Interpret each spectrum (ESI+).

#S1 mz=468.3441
104.1053 81 C5H14NO+
105.1095 8
124.9983 11 C2H6O4P+
184.0714 100 C5H15NO4P+
What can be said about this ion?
A weak lead: LPC O-15:0, C23H50NO6P, [M+H]+. tR 345 s.

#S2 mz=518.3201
104.1048 13
105.0650 4
146.9808 100 C2H5NaO4P+
164.9917 6 C2H7NaO5P+
184.0708 37
240.1046 7
257.2411 6
313.2731 83 C19H37O3+
314.2705 17 C18H36NO3+
335.2598 5 C21H35O3+
459.1476 5
459.1880 5
459.2485 30 C21H41NaO7P+
460.2480 12
Identity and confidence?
A weak lead: LPC 16:0, C24H50NO7P, [M+Na]+. tR 347 s.

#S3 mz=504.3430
104.1019 23
139.9972 6
140.0667 6 C5H11NNaO2+
146.9781 14
168.0770 24
184.0663 16
219.0412 4
307.1230 5
401.2379 15
443.2493 8
445.0908 5
445.2672 100 C21H43NaO6P+
446.2701 23
447.2529 7
What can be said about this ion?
A weak lead: LPC O-16:0, C24H52NO6P, [M+Na]+. tR 362 s.

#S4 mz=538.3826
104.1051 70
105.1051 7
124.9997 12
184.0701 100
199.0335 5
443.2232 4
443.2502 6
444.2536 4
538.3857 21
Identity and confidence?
The ion is C27H57NO7P+. This scan alone may not settle the call. tR 366 s.

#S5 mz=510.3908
104.1049 77
124.9999 14 C2H6O4P+
140.0645 5
184.0715 100 C5H15NO4P+
185.0735 13
339.2766 9
340.2666 4
510.3937 27
Which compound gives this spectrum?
Likely formula C26H56NO6P ([M+H]+, ion C26H57NO6P+). Likely class: Glycerophospholipids. This scan alone may not settle the call. tR 393 s.

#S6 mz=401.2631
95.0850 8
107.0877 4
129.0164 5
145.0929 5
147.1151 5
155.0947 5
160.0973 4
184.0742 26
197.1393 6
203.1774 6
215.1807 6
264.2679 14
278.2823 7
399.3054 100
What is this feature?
Ion formula probably C23H38NaO4+. This scan alone may not settle the call. Some main peaks are unassigned, so the spectrum may be mixed. tR 412 s.

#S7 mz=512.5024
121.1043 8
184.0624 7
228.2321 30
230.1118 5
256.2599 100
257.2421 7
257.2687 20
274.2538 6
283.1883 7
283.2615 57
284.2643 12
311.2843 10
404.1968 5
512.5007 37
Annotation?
The ion is C32H66NO3+. This scan alone may not settle the call. tR 457 s.

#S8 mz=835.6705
146.9824 22
184.0705 100
652.4188 14
652.4749 17
652.6076 65
653.6077 21
654.5547 15
654.6178 48
697.5116 17
711.5229 15
776.5959 54 C44H84NNaO6P+
777.6074 21 C45H87NaO6P+
778.6072 36 C44H86NNaO6P+
779.6031 15 C43H85N2NaO6P+
What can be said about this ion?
Ion formula probably C47H93N2NaO6P+. This scan alone may not settle the call. tR 490 s.

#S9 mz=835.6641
146.9794 39
184.0716 100 C5H15NO4P+
528.4751 15 C35H62NO2+
652.4752 21 C37H67NO6P+
652.5952 48
653.6051 20
654.5009 15
654.6159 33 C44H80NO2+
711.5386 29 C40H76N2O6P+
776.6035 48
777.6024 21
778.6058 31 C46H85NO6P+
779.6119 30 C45H84N2O6P+
835.6660 30 C49H92N2O6P+ (precursor)
Which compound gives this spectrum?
Likely formula C49H93N2O7P ([M+H-H2O]+, ion C49H92N2O6P+). Likely class: Sphingolipids. tR 492 s.

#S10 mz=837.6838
146.9804 25
184.0727 100 C5H15NO4P+
226.9520 20
528.4741 16 C35H62NO2+
652.4602 12
652.5966 53 C44H78NO2+
653.5892 12 C44H77O3+
654.6181 40 C44H80NO2+
655.6120 17
776.5869 30
777.6022 20
778.5915 30
779.6105 24 C45H84N2O6P+
835.6650 19
Best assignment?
Ion formula probably C49H94N2O6P+. Likely class: Sphingolipids. tR 493 s.

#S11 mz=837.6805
146.9778 27
184.0715 100
226.9498 29
652.4589 14
652.6010 52
653.5983 15
654.6121 40
655.6208 21
776.5936 25
777.6069 14 C45H87NaO6P+
778.6087 29 C44H86NNaO6P+
779.6089 16 C43H85N2NaO6P+
835.6603 18
837.6808 23 C47H95N2NaO6P+ (precursor)
Best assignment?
Ion formula probably C47H95N2NaO6P+. This scan alone may not settle the call. tR 500 s.

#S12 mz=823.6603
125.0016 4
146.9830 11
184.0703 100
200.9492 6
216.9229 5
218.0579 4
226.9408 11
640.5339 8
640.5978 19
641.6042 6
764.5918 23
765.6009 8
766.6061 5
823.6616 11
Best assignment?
Ion formula probably C46H93N2NaO6P+. tR 515 s.

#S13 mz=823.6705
146.9850 6 C4H4O4P+
175.1459 5
184.0194 8
184.0714 100 C5H15NO4P+
185.0744 10
200.9451 6
226.9463 8
305.9720 7
310.9288 6
640.6038 22 C43H78NO2+
641.6058 15
764.5959 17 C45H83NO6P+
765.5815 11
823.6704 7 C48H92N2O6P+ (precursor)
What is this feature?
Probably SM 43:4;O2, C48H91N2O6P, as [M+H]+. This scan alone may not settle the call. tR 519 s.

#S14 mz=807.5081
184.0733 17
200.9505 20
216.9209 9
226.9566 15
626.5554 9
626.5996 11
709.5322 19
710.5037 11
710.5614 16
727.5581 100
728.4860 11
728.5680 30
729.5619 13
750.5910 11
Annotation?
Ion formula probably C45H76O10P+. This ion alone may not settle the call. Some main peaks are unassigned, so the spectrum may be mixed. tR 532 s.

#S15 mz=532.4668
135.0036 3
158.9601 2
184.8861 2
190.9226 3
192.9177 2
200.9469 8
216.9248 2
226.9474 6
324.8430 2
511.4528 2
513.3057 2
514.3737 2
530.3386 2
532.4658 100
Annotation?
Ion formula probably C34H62NO3+. This scan alone may not settle the call. tR 534 s.

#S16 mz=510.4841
252.2670 14 C17H34N+
264.2659 100 C18H34N+
265.2704 25
282.2747 19
283.2760 9
Identity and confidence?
Likely formula C32H63NO3 ([M+H]+, ion C32H64NO3+). Likely class: Sphingolipids. This scan alone may not settle the call. tR 536 s.

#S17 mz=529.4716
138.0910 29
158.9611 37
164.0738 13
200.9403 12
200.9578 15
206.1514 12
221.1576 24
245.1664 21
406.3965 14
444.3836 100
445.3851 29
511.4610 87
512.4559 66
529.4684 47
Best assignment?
Neutral losses: H2O to 511.4610. Formula: undetermined. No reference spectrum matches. tR 548 s.

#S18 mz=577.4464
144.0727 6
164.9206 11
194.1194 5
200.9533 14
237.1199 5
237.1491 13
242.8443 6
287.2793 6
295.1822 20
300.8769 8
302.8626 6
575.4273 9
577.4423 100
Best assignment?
Ion formula probably C35H61O6+. This scan alone may not settle the call. tR 550 s.

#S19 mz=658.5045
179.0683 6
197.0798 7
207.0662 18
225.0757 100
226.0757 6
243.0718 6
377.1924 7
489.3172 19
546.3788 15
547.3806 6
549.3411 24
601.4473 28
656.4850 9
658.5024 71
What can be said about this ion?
Ion formula probably C39H70NaO6+. What was isolated is the M+1 isotope of that ion. tR 551 s.

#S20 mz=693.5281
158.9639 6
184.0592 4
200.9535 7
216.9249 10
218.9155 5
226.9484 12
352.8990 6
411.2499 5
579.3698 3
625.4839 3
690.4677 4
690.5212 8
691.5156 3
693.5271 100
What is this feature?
Reads as inorganic or metal-containing ion. This scan alone may not settle the call. tR 566 s.

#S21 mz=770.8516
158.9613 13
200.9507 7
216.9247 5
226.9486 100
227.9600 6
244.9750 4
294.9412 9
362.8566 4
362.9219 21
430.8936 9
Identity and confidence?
Likely salt cluster ion: C11H7O18F6Na10+. tR 582 s.

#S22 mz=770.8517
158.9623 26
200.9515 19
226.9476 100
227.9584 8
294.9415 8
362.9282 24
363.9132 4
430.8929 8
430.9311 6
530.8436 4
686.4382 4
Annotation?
Likely salt cluster ion: C11H7O18F6Na10+. tR 588 s.

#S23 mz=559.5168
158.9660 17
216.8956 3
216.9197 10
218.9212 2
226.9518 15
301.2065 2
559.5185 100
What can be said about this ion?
Reads as inorganic or metal-containing ion. tR 589 s.

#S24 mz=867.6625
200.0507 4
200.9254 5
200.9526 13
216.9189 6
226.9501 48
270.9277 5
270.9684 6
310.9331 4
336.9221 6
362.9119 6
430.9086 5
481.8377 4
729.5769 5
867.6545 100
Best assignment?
Ion formula probably C49H92N2O8P+. tR 594 s.

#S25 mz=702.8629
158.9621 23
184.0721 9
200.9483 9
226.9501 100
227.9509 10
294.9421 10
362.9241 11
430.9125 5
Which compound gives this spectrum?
Likely salt cluster ion: C7H14O21P2Na9+. This scan alone may not settle the call. tR 597 s.

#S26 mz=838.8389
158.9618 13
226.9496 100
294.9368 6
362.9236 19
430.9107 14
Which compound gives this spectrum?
Likely salt cluster ion: C12H8O20F6Na11+. tR 601 s.

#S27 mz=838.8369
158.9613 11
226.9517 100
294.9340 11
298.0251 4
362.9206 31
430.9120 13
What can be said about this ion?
Likely salt cluster ion: C12H8O20F6Na11+. tR 602 s.

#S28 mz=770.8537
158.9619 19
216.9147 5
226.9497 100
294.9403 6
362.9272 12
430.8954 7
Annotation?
Likely salt cluster ion: C11H7O18F6Na10+. tR 605 s.

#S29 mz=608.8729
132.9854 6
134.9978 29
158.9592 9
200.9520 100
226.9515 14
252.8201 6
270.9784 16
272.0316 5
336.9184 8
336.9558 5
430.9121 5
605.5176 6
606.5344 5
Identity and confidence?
Reads as inorganic or metal-containing ion. tR 606 s.

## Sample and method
Source given for the study: animalia
Mass spectrometer: maXis
Preparation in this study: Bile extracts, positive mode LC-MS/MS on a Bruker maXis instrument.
Method: positive mode LC-MS/MS, maXis
Material: bile
Study: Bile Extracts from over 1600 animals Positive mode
